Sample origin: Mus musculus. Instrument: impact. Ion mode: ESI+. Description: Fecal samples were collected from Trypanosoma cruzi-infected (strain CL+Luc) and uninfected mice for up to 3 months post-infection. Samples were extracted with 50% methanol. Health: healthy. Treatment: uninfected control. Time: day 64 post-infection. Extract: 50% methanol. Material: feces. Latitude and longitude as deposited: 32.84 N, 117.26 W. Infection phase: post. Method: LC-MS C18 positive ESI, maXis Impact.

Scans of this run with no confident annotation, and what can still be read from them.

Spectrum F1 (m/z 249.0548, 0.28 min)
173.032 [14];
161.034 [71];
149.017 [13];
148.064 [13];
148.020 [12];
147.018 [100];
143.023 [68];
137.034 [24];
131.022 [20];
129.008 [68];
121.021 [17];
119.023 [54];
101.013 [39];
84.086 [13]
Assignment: Ranked ion formulas (unconfirmed): C8H13N2O5S+, score 0.25. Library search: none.

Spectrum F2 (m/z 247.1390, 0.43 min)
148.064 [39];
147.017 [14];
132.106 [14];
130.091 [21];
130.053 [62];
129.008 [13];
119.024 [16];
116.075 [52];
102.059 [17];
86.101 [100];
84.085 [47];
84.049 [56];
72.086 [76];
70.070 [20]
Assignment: No confident formula. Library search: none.

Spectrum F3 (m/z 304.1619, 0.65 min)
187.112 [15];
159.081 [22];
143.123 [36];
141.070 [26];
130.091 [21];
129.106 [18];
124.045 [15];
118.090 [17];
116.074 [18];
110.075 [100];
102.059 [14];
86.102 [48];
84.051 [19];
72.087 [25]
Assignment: No confident formula. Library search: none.

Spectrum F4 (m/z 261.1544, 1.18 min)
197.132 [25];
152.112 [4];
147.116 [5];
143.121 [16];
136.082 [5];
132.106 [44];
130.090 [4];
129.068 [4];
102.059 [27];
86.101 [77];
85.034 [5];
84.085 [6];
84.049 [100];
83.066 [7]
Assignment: Tentative composition C10H21N4O4+. The call may need more than this one scan. Some main peaks are unassigned, so the spectrum may be mixed.

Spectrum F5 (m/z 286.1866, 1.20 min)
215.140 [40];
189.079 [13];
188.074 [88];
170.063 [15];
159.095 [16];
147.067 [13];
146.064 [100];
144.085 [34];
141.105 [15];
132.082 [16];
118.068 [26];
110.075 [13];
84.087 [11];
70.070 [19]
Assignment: No confident formula. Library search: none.

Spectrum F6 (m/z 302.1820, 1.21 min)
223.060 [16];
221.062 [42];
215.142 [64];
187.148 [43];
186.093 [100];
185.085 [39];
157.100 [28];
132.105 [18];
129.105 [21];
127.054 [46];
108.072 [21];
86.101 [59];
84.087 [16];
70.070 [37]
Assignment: No confident formula. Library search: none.

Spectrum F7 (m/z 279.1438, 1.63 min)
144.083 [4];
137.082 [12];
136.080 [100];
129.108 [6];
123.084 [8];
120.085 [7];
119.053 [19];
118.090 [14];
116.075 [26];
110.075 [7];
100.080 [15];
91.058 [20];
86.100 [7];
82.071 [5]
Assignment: Tentative composition C12H23O7+. The call may need more than this one scan. Some main peaks are unassigned, so the spectrum may be mixed.

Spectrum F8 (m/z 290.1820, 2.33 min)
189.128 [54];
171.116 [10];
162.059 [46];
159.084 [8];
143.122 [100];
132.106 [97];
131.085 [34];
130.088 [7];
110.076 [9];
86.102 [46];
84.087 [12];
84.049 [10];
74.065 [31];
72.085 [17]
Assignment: No confident formula. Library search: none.
